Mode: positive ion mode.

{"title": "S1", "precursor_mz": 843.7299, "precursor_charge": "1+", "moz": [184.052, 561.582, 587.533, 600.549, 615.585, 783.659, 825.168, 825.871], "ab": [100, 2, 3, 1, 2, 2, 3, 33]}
A weak lead: SM 44:1;O2, C49H99N2O6P, [M+H]+. This scan alone may not settle the call. RT = 25.1 min

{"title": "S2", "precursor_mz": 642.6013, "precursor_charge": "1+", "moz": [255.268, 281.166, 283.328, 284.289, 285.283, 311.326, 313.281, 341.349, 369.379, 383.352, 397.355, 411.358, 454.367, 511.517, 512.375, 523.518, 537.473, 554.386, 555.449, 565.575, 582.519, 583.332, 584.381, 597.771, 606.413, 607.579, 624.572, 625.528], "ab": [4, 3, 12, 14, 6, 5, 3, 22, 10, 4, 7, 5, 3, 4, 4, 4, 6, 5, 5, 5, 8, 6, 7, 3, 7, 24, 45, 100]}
Ion formula probably C39H80NO5+. This scan alone may not settle the call. RT = 25.1 min

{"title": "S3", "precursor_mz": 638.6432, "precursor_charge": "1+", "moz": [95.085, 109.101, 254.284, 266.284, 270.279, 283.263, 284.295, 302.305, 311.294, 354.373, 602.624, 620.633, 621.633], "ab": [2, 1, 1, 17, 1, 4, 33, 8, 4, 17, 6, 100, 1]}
Likely the lipid Cer 41:0;O2 (C41H83NO3, [M+H]+). RT = 25.2 min.
Assigned peaks: 620.633 C41H82NO2+ (H2O lost); 602.624 C41H80NO+ (2 H2O lost); 354.373 C23H48NO+; 302.305 C18H40NO2+; 284.295 C18H38NO+; 283.263 C18H35O2+; 266.284 C18H36N+

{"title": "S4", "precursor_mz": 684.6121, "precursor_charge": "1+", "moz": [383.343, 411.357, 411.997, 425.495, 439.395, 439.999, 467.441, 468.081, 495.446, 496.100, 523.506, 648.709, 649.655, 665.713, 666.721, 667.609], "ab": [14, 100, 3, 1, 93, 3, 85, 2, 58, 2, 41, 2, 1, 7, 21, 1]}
Ion formula probably C41H82NO6+. RT = 25.3 min

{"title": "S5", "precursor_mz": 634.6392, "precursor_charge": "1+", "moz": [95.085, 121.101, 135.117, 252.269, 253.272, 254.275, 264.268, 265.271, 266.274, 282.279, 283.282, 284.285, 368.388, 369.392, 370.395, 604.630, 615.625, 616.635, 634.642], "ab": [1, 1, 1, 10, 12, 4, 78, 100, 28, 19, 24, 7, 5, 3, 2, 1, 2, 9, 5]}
Ion formula probably C42H82NO2+. What was isolated is the M+2 isotope of that ion. RT = 25.4 min

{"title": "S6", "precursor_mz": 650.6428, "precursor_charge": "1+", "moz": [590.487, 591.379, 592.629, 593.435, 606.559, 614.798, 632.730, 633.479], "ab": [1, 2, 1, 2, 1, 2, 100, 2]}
Ion formula C42H84NO3+; adduct and structure open. This scan alone may not settle the call. Some main peaks are unassigned, so the spectrum may be mixed. RT = 25.5 min

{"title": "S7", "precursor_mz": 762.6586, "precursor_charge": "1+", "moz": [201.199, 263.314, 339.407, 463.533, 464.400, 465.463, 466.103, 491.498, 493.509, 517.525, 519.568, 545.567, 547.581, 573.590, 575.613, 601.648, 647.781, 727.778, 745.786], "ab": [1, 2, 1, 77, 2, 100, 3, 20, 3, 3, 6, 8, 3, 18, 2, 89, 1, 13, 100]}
Ion formula C47H88NO6+; adduct and structure open. This scan alone may not settle the call. RT = 25.5 min

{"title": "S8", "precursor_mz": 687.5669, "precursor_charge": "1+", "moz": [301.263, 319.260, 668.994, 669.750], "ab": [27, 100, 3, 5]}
Ion formula probably C45H76NaO3+. This scan alone may not settle the call. RT = 25.5 min.
Assigned peaks: 319.260 C19H36NaO2+

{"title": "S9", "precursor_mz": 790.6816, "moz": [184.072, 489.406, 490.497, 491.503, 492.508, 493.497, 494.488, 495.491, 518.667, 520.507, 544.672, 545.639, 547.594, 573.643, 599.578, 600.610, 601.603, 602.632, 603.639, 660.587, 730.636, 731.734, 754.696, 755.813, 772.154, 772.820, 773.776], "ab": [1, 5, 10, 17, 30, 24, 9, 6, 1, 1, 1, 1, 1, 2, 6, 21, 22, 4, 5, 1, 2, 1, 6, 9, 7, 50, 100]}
Ion formula probably C49H90NO6+. What was isolated is the M+2 isotope of that ion. RT = 25.6 min

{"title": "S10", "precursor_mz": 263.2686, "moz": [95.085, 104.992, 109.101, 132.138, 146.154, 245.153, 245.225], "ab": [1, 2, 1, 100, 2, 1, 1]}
Ion formula probably C14H35N2O2+. RT = 25.7 min.
Assigned peaks: 132.138 C7H18NO+

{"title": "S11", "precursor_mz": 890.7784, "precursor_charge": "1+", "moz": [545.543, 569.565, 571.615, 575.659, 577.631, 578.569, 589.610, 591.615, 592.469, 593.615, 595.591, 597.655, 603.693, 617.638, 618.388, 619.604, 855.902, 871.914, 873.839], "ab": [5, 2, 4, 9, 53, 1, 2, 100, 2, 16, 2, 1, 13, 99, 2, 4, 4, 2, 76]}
Ion formula C55H104NO7+; adduct and structure open. This scan alone may not settle the call. RT = 25.9 min

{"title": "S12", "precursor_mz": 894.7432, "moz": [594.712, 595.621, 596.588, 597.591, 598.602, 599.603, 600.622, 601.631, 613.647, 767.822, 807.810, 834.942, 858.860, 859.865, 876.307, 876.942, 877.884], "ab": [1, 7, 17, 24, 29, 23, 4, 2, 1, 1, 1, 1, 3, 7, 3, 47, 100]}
Ion formula probably C57H98NO6+. What was isolated is the M+2 isotope of that ion. RT = 26.1 min

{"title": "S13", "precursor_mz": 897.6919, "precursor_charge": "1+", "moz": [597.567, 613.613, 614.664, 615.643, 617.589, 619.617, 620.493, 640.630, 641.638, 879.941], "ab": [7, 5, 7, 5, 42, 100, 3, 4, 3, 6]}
Ion formula probably C57H94NaO6+. RT = 26.1 min.
Assigned peaks: 619.617 C45H79+; 613.613 C39H81O4+

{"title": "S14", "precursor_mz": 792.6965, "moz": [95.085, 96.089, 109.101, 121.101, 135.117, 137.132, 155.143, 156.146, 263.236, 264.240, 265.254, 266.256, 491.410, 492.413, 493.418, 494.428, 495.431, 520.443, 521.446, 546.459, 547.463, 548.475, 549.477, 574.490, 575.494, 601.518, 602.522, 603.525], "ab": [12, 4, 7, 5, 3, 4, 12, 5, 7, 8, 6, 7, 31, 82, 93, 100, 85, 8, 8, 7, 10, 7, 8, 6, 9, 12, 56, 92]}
Ion formula probably C49H92NO6+. What was isolated is the M+2 isotope of that ion. RT = 26.1 min

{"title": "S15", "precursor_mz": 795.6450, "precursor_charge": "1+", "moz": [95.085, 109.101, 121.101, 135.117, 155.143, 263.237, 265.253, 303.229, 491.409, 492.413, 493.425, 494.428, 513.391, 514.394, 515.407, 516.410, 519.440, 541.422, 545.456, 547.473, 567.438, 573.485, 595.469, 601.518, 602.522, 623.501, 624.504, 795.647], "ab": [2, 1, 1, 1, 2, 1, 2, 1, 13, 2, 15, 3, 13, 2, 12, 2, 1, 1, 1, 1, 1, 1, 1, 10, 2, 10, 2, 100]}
Ion formula probably C49H88NaO6+. RT = 26.2 min.
Assigned peaks: 795.647 precursor; 623.501 C39H68NaO4+; 601.518 C39H69O4+; 595.469 C37H64NaO4+; 567.438 C35H60NaO4+; 547.473 C35H63O4+; 545.456 C35H61O4+; 519.440 C33H59O4+; 493.425 C31H57O4+; 491.409 C31H55O4+; 303.229 C18H32NaO2+; 265.253 C18H33O+; 263.237 C18H31O+; 155.143 C10H19O+; 135.117 C10H15+; 121.101 C9H13+; 109.101 C8H13+; 95.085 C7H11+

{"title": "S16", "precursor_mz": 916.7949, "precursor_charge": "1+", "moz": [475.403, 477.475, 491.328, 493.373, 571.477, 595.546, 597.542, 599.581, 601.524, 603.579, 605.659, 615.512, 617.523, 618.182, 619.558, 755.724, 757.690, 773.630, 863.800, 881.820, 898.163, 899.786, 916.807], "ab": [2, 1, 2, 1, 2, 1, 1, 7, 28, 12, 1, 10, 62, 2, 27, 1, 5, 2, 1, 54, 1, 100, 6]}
Ion formula C57H106NO7+; adduct and structure open. This scan alone may not settle the call. RT = 26.2 min

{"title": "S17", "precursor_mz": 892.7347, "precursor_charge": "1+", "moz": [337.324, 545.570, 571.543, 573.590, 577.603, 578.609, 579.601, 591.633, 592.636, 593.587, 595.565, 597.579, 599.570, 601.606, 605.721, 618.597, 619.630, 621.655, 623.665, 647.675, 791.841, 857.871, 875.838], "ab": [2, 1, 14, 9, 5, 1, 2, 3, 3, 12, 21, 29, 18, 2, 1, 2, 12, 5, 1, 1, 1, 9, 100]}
Ion formula probably C57H98NO6+. RT = 26.2 min

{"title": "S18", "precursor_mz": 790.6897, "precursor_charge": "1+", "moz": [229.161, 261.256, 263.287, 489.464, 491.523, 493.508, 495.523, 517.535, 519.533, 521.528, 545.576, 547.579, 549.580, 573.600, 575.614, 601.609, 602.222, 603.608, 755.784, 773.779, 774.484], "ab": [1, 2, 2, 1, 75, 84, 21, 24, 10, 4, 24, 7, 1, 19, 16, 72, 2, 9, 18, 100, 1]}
Ion formula probably C49H92NO6+. This scan alone may not settle the call. RT = 26.2 min

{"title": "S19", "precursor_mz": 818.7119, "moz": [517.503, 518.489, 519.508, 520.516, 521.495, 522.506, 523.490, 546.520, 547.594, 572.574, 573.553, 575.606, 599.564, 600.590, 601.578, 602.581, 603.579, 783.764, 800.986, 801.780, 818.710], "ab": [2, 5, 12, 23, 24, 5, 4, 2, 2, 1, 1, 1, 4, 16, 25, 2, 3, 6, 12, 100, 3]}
Ion formula probably C51H94NO6+. What was isolated is the M+2 isotope of that ion. RT = 26.2 min

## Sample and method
Species: Homo sapiens
Mass spectrometer: LTQ Velos ETD
Study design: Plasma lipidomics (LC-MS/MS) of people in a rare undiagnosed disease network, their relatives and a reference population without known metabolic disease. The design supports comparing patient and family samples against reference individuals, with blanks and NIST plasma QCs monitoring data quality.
Material: blood plasma
Clinical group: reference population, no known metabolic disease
Method: LC-MS/MS lipidomics positive mode
Title: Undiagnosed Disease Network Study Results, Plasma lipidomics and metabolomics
